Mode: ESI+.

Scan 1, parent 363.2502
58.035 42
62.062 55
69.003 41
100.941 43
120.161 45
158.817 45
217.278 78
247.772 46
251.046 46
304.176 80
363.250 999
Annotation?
Tentative composition C20H36NaO4+. A better scan would help confirm this. Elutes at 24.1 min.

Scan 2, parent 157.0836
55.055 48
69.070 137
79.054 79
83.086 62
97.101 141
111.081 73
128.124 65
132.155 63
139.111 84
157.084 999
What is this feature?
Tentative composition C6H14NaO3+. The call may need more than this one scan. Elutes at 24.2 min.

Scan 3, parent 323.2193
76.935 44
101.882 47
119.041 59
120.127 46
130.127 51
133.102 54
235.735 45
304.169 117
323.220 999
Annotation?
Ion formula C17H32NaO4+; adduct and structure open. This ion alone may not settle the call. Elutes at 24.3 min.

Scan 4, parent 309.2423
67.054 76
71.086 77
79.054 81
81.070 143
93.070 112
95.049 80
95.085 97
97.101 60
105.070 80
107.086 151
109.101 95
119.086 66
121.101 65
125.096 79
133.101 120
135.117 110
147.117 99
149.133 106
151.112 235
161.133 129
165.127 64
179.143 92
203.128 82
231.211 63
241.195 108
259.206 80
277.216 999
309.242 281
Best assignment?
Probably FA 18:3;O methyl ester, C19H32O3, as [M+H]+. Confidence 0.75. Elutes at 24.3 min.
Peak formulas, by exact mass: 67.054: C5H7+ | 71.086: C5H11+ | 79.054: C6H7+ | 81.070: C6H9+ | 93.070: C7H9+ | 95.049: C6H7O+ | 95.085: C7H11+ | 97.101: C7H13+ | 105.070: C8H9+ | 107.086: C8H11+ | 109.101: C8H13+ | 119.086: C9H11+ | 121.101: C9H13+ | 125.096: C8H13O+ | 133.101: C10H13+ | 135.117: C10H15+ | 147.117: C11H15+ | 149.133: C11H17+ | 151.112: C10H15O+ | 161.133: C12H17+ | 165.127: C11H17O+ | 179.143: C12H19O+ | 231.211: C17H27+ (C2H6O3 lost) | 241.195: C18H25+ (CH8O3 lost) | 259.206: C18H27O+ (CH6O2 lost) | 277.216: C18H29O2+ (CH4O lost) | 309.242: C19H33O3+ precursor

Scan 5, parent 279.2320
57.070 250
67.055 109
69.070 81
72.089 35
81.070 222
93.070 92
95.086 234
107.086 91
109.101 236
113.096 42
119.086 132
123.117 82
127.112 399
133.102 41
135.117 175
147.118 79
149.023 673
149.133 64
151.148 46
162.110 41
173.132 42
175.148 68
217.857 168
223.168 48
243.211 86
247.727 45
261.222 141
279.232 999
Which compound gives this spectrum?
Ion formula C18H31O2+; adduct and structure open. Confidence 0.99. Elutes at 24.3 min.
Peak formulas, by exact mass: 57.070: C4H9+ | 67.055: C5H7+ | 69.070: C5H9+ | 81.070: C6H9+ | 93.070: C7H9+ | 95.086: C7H11+ | 107.086: C8H11+ | 109.101: C8H13+ | 113.096: C7H13O+ | 119.086: C9H11+ | 123.117: C9H15+ | 127.112: C8H15O+ | 133.102: C10H13+ | 135.117: C10H15+ | 147.118: C11H15+ | 149.133: C11H17+ | 151.148: C11H19+ | 175.148: C13H19+ | 243.211: C18H27+ (2 H2O lost) | 261.222: C18H29O+ (H2O lost) | 279.232: C18H31O2+ precursor

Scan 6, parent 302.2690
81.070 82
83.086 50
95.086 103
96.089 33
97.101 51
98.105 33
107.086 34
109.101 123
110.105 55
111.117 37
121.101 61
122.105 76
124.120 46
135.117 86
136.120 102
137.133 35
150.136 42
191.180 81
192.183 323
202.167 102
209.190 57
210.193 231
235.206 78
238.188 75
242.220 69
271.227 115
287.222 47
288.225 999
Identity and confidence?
Tentative composition C17H36NO3+. This ion alone may not settle the call. Much of the strong signal is not assigned to this ion. Elutes at 24.3 min.

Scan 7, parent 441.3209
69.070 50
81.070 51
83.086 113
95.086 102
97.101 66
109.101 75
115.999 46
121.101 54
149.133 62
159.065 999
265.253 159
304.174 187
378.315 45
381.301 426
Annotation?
C25H45O6+; most likely C25H44O6 as [M+H]+. No structure assigned. Class: Glycerolipids. Confidence 0.92. Elutes at 24.4 min.
Peak formulas, by exact mass: 69.070: C5H9+ | 81.070: C6H9+ | 83.086: C6H11+ | 95.086: C7H11+ | 97.101: C7H13+ | 109.101: C8H13+ | 121.101: C9H13+ | 149.133: C11H17+ | 159.065: C7H11O4+ | 265.253: C18H33O+ | 381.301: C23H41O4+ (C2H4O2 lost)

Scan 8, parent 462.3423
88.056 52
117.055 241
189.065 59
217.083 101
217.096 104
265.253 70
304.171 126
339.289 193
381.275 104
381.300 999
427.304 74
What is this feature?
C24H48NO7+; most likely C24H44O7 as [M+NH4]+. No structure assigned. Confidence 0.83. Elutes at 24.5 min.
Peak formulas, by exact mass: 117.055: C5H9O3+ | 265.253: C18H33O+ | 339.289: C21H39O3+ | 381.300: C23H41O4+ (CH7NO3 lost)

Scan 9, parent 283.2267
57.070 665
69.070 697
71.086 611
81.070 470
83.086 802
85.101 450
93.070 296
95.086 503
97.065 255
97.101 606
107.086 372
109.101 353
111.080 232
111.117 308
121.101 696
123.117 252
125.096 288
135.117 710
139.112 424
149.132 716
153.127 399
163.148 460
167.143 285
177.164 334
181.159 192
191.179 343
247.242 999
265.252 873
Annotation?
Tentative composition C17H31O3+. Confidence 0.84. Elutes at 24.5 min.
Peak formulas, by exact mass: 57.070: C4H9+ | 69.070: C5H9+ | 71.086: C5H11+ | 81.070: C6H9+ | 83.086: C6H11+ | 85.101: C6H13+ | 93.070: C7H9+ | 95.086: C7H11+ | 97.065: C6H9O+ | 97.101: C7H13+ | 107.086: C8H11+ | 109.101: C8H13+ | 111.080: C7H11O+ | 111.117: C8H15+ | 121.101: C9H13+ | 123.117: C9H15+ | 125.096: C8H13O+ | 135.117: C10H15+ | 139.112: C9H15O+ | 149.132: C11H17+ | 153.127: C10H17O+ | 163.148: C12H19+ | 167.143: C11H19O+ | 177.164: C13H21+ | 181.159: C12H21O+ | 191.179: C14H23+ (C3H8O3 lost)

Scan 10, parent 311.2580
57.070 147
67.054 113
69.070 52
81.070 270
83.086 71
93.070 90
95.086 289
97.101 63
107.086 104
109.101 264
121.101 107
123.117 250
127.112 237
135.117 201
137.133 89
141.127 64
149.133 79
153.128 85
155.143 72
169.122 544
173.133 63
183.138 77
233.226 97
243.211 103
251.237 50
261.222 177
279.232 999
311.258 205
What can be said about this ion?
Probably FA 18:2;O methyl ester, C19H34O3, as [M+H]+. Confidence 0.78. Elutes at 24.6 min.
Peak formulas, by exact mass: 57.070: C4H9+ | 67.054: C5H7+ | 69.070: C5H9+ | 81.070: C6H9+ | 83.086: C6H11+ | 93.070: C7H9+ | 95.086: C7H11+ | 97.101: C7H13+ | 107.086: C8H11+ | 109.101: C8H13+ | 121.101: C9H13+ | 123.117: C9H15+ | 127.112: C8H15O+ | 135.117: C10H15+ | 137.133: C10H17+ | 141.127: C9H17O+ | 149.133: C11H17+ | 153.128: C10H17O+ | 155.143: C10H19O+ | 169.122: C10H17O2+ | 183.138: C11H19O2+ | 233.226: C17H29+ (C2H6O3 lost) | 243.211: C18H27+ (CH8O3 lost) | 251.237: C17H31O+ (C2H4O2 lost) | 261.222: C18H29O+ (CH6O2 lost) | 279.232: C18H31O2+ (CH4O lost) | 311.258: C19H35O3+ precursor

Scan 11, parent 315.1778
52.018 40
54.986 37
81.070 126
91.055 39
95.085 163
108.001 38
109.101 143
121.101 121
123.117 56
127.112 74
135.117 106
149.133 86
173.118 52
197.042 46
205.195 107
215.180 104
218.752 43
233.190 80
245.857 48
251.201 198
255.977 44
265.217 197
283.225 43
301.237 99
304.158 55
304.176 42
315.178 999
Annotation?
Small ions: 173.118 C9H17O3+, 149.133 C11H17+, 135.117 C10H15+, 127.112 C8H15O+, 123.117 C9H15+, 121.101 C9H13+, 109.101 C8H13+, 95.085 C7H11+, 91.055 C7H7+, 81.070 C6H9+. Formula: undetermined. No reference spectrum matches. Elutes at 24.7 min.

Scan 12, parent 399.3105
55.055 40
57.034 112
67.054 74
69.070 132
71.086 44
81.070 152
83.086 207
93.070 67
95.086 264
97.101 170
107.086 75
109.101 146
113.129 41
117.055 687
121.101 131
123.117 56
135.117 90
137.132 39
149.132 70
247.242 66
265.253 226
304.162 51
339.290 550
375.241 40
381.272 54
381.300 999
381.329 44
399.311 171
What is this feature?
Tentative composition C23H43O5+. Elutes at 24.8 min.
Peak formulas, by exact mass: 55.055: C4H7+ | 57.034: C3H5O+ | 67.054: C5H7+ | 69.070: C5H9+ | 71.086: C5H11+ | 81.070: C6H9+ | 83.086: C6H11+ | 93.070: C7H9+ | 95.086: C7H11+ | 97.101: C7H13+ | 107.086: C8H11+ | 109.101: C8H13+ | 117.055: C5H9O3+ | 121.101: C9H13+ | 123.117: C9H15+ | 135.117: C10H15+ | 149.132: C11H17+ | 247.242: C18H31+ | 265.253: C18H33O+ | 339.290: C21H39O3+ (C2H4O2 lost) | 381.300: C23H41O4+ (H2O lost) | 399.311: C23H43O5+ precursor

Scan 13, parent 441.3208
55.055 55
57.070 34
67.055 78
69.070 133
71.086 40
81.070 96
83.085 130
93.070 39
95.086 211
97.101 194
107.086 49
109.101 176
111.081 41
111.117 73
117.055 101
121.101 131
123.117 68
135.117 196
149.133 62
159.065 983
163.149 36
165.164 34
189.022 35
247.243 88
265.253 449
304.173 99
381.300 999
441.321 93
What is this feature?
C25H45O6+; most likely C25H44O6 as [M+H]+. No structure assigned. Class: Glycerolipids. Confidence 0.97. Elutes at 24.8 min.
Peak formulas, by exact mass: 55.055: C4H7+ | 67.055: C5H7+ | 69.070: C5H9+ | 81.070: C6H9+ | 83.085: C6H11+ | 95.086: C7H11+ | 97.101: C7H13+ | 107.086: C8H11+ | 109.101: C8H13+ | 111.081: C7H11O+ | 111.117: C8H15+ | 117.055: C5H9O3+ | 121.101: C9H13+ | 123.117: C9H15+ | 135.117: C10H15+ | 149.133: C11H17+ | 159.065: C7H11O4+ | 247.243: C18H31+ | 265.253: C18H33O+ | 381.300: C23H41O4+ (C2H4O2 lost) | 441.321: C25H45O6+ precursor

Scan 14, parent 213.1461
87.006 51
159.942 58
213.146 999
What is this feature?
Ion formula C10H22NaO3+; adduct and structure open. This ion alone may not settle the call. Elutes at 24.9 min.

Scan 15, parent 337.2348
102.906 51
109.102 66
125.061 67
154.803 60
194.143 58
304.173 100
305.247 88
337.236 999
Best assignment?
Ion formula C18H34NaO4+; adduct and structure open. This ion alone may not settle the call. Elutes at 24.9 min.

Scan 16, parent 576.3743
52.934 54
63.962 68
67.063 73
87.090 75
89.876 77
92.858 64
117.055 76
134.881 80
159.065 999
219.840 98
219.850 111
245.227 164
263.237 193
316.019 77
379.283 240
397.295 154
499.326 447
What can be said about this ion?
Tentatively 2,3-diacetyloxypropyl 9,10-diacetyloxyoctadecanoate, CCCCCCCCC(OC(C)=O)C(CCCCCCCC(=O)OCC(COC(C)=O)OC(C)=O)OC(C)=O or a related isomer (C29H50O10, [M+NH4]+). Confidence 0.52. Elutes at 25.1 min.
Peak formulas, by exact mass: 117.055: C5H9O3+ | 159.065: C7H11O4+ | 245.227: C18H29+ | 263.237: C18H31O+ | 379.283: C23H39O4+ | 397.295: C23H41O5+ | 499.326: C27H47O8+ (C2H7NO2 lost)
Chance of each structure for C29H50O10 [M+NH4]+: 0.30 2,3-diacetyloxypropyl 9,10-diacetyloxyoctadecanoate, CCCCCCCCC(OC(C)=O)C(CCCCCCCC(=O)OCC(COC(C)=O)OC(C)=O)OC(C)=O | 0.06 1,3-diacetyloxypropan-2-yl 9,10-diacetyloxyoctadecanoate, CCCCCCCCC(OC(C)=O)C(CCCCCCCC(=O)OC(COC(C)=O)COC(C)=O)OC(C)=O | 0.64 not listed

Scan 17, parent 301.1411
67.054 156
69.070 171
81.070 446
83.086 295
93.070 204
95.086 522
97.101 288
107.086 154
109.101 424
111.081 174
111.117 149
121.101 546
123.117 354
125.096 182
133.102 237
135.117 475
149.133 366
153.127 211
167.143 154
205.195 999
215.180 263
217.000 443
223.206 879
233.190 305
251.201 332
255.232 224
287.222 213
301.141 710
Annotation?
Ion formula C16H22NaO4+; adduct and structure open. Class: Benzene and substituted derivatives. This ion alone may not settle the call. Confidence 0.97. Elutes at 25.1 min.
Peak formulas, by exact mass: 67.054: C5H7+ | 69.070: C5H9+ | 81.070: C6H9+ | 83.086: C6H11+ | 93.070: C7H9+ | 95.086: C7H11+ | 97.101: C7H13+ | 107.086: C8H11+ | 109.101: C8H13+ | 111.081: C7H11O+ | 111.117: C8H15+ | 121.101: C9H13+ | 123.117: C9H15+ | 125.096: C8H13O+ | 133.102: C10H13+ | 135.117: C10H15+ | 149.133: C11H17+ | 153.127: C10H17O+ | 167.143: C11H19O+ | 301.141: C16H22NaO4+ precursor

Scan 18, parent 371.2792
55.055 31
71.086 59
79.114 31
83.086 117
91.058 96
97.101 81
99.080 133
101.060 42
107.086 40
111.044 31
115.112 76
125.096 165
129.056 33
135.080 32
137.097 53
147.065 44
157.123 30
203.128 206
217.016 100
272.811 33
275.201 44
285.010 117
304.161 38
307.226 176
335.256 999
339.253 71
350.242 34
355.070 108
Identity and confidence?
Tentative composition C21H39O5+. The call may need more than this one scan. Elutes at 25.1 min.

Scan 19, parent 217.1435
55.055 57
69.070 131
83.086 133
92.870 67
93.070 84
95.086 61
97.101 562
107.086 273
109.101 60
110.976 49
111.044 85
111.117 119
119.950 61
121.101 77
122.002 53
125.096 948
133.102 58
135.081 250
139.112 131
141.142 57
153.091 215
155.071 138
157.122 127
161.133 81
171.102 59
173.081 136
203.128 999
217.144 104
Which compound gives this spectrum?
Tentatively Dimethyl azelate, COC(=O)CCCCCCCC(=O)OC or a related isomer (C11H20O4, [M+H]+). Class: Fatty Acyls. Confidence 0.52. Elutes at 25.2 min.
Peak formulas, by exact mass: 55.055: C4H7+ | 69.070: C5H9+ | 83.086: C6H11+ | 93.070: C7H9+ | 95.086: C7H11+ | 97.101: C7H13+ | 107.086: C8H11+ | 109.101: C8H13+ | 111.044: C6H7O2+ | 111.117: C8H15+ | 121.101: C9H13+ (C2H8O4 lost) | 125.096: C8H13O+ (C3H8O3 lost) | 133.102: C10H13+ (CH8O4 lost) | 135.081: C9H11O+ (C2H10O3 lost) | 139.112: C9H15O+ (C2H6O3 lost) | 153.091: C9H13O2+ (C2H8O2 lost) | 155.071: C8H11O3+ (C3H10O lost) | 157.122: C9H17O2+ (C2H4O2 lost) | 171.102: C9H15O3+ (C2H6O lost) | 173.081: C8H13O4+ (C3H8 lost) | 203.128: C10H19O4+ (CH2 lost) | 217.144: C11H21O4+ precursor
Chance of each structure for C11H20O4 [M+H]+: 0.40 Dimethyl azelate, COC(=O)CCCCCCCC(=O)OC | 0.04 10-Methoxy-10-oxodecanoic acid, COC(=O)CCCCCCCCC(=O)O | 0.56 not listed

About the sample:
Listed for the study as a whole: Synechococcus, environmental samples
Instrument: Q Exactive HF
Preparation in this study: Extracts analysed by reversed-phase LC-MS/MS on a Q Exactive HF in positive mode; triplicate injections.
Method: positive mode LC-MS/MS, Q Exactive HF
Project: DOM Interlab-LCMS 2021 - Lab24
Repository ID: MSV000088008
